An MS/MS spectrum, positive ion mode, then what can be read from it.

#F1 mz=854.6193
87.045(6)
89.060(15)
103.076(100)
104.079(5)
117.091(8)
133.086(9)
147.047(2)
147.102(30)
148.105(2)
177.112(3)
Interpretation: Fragments with one fitting formula: 89.060 C4H9O2+, 87.045 C4H7O2+. No confident formula. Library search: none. Observed at 8.6 min.

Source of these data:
Species: Homo sapiens
MS platform: Q Exactive
Study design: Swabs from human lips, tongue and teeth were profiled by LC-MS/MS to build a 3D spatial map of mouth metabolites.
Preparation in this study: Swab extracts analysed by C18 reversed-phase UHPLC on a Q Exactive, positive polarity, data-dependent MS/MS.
Sample: method: C18 RP-UHPLC, Q Exactive, positive mode; material: mouth swab
Title: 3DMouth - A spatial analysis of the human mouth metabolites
Keywords: Human, Swab, Mouth, Teeth
